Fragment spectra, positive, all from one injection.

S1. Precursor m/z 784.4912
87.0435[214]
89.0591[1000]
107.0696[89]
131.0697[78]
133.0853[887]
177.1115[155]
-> [M+NH4]+ of C34H70O18, probably HO-PEG17-OH, OCCOCCOCCOCCOCCOCCOCCOCCOCCOCCOCCOCCOCCOCCOCCOCCOCCO. Likely class: Organooxygen compounds. Confidence 0.87. Eluted at 280 s.
Candidates for C34H70O18 [M+NH4]+, with the chance of each: HO-PEG17-OH, OCCOCCOCCOCCOCCOCCOCCOCCOCCOCCOCCOCCOCCOCCOCCOCCOCCO: 0.87 | something else: 0.13
Peak assignments: 177.1115 C8H17O4+ | 133.0853 C6H13O3+ | 131.0697 C6H11O3+ | 107.0696 C4H11O3+ | 89.0591 C4H9O2+ | 87.0435 C4H7O2+

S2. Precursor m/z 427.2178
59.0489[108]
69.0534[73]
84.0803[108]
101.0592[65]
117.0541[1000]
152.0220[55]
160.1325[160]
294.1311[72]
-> Small ions: 160.1325 C8H18NO2+, 117.0541 C5H9O3+, 101.0592 C5H9O2+, 84.0803 C5H10N+, 59.0489 C3H7O+. No formula scored well. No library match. Eluted at 284 s.

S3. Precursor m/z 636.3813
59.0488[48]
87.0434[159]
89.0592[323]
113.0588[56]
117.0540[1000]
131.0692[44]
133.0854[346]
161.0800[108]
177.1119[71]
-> [M+NH4]+ of C27H54O15, probably COC(=O)COCCOCCOCCOCCOCCOCCOCCOCCOCCOCCOCCOCCO. Confidence 0.73. Eluted at 285 s.
Candidates for C27H54O15 [M+NH4]+, with the chance of each: COC(=O)COCCOCCOCCOCCOCCOCCOCCOCCOCCOCCOCCOCCO: 0.73 | O=C(O)CCOCCOCCOCCOCCOCCOCCOCCOCCOCCOCCOCCOCCO: 0.06 | something else: 0.21
Peak assignments: 177.1119 C8H17O4+ | 161.0800 C7H13O4+ | 133.0854 C6H13O3+ | 131.0692 C6H11O3+ | 117.0540 C5H9O3+ | 113.0588 C6H9O2+ | 89.0592 C4H9O2+ | 87.0434 C4H7O2+ | 59.0488 C3H7O+

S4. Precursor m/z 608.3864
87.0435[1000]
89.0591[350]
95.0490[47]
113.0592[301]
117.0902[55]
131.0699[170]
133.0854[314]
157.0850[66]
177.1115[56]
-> [M+NH4]+ of C26H54O14, probably HO-PEG13-OH, OCCOCCOCCOCCOCCOCCOCCOCCOCCOCCOCCOCCOCCO. Likely class: Organooxygen compounds. Confidence 0.79. Eluted at 286 s.
Candidates for C26H54O14 [M+NH4]+, with the chance of each: HO-PEG13-OH, OCCOCCOCCOCCOCCOCCOCCOCCOCCOCCOCCOCCOCCO: 0.79 | something else: 0.21
Peak assignments: 177.1115 C8H17O4+ | 157.0850 C8H13O3+ | 133.0854 C6H13O3+ | 131.0699 C6H11O3+ | 117.0902 C6H13O2+ | 113.0592 C6H9O2+ | 95.0490 C6H7O+ | 89.0591 C4H9O2+ | 87.0435 C4H7O2+

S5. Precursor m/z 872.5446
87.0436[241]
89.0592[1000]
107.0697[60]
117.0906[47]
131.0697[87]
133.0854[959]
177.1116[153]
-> [M+NH4]+ of C38H78O20, probably OCCOCCOCCOCCOCCOCCOCCOCCOCCOCCOCCOCCOCCOCCOCCOCCOCCOCCOCCO. Likely class: Organooxygen compounds. Confidence 0.73. Eluted at 290 s.
Candidates for C38H78O20 [M+NH4]+, with the chance of each: OCCOCCOCCOCCOCCOCCOCCOCCOCCOCCOCCOCCOCCOCCOCCOCCOCCOCCOCCO: 0.73 | something else: 0.27
Peak assignments: 177.1116 C8H17O4+ | 133.0854 C6H13O3+ | 131.0697 C6H11O3+ | 117.0906 C6H13O2+ | 107.0697 C4H11O3+ | 89.0592 C4H9O2+ | 87.0436 C4H7O2+

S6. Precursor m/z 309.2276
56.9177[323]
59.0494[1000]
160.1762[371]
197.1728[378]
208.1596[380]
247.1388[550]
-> Tentatively PPG (5), CC(O)COC(C)COC(C)COC(C)COC(C)CO (C15H32O6, [M+H]+). Eluted at 302 s.

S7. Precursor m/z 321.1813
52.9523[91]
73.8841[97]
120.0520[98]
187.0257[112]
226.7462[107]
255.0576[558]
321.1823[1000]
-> The ion is C17H25N2O4+. A better scan would help confirm this. Eluted at 314 s.

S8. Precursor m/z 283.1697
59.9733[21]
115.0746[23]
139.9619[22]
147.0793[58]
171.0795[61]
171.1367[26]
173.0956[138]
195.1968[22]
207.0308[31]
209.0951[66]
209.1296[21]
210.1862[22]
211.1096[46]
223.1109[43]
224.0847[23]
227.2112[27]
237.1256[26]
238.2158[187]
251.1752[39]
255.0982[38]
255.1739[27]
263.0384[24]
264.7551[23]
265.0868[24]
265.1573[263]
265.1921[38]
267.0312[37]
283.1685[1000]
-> C19H23O2+; most likely C19H22O2 as [M+H]+. No structure assigned. Confidence 0.70. Eluted at 325 s.
Candidates for C19H22O2 [M+H]+, with the chance of each: CC12CCC(=O)C=C1C=CC1=C2CCC2(C)C(=O)CCC12: 0.10 | 3-Hydroxy-1-methylestra-1,3,5(10),6-tetraen-17-one, Cc1cc(O)cc2c1C1CCC3(C)C(=O)CCC3C1C=C2: 0.07 | CC12CCC3c4ccc(C=O)cc4CCC3C1CCC2=O: 0.04 | something else: 0.79
Peak assignments: 283.1685 precursor | 265.1573 C19H21O+ | 255.1739 C18H23O+ | 237.1256 C17H17O+ | 223.1109 C16H15O+ | 209.0951 C15H13O+ | 173.0956 C12H13O+ | 171.0795 C12H11O+ | 147.0793 C10H11O+ | 115.0746 C6H11O2+

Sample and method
Source given for the study: environmental samples
Acquired on: LTQ Orbitrap Elite
Study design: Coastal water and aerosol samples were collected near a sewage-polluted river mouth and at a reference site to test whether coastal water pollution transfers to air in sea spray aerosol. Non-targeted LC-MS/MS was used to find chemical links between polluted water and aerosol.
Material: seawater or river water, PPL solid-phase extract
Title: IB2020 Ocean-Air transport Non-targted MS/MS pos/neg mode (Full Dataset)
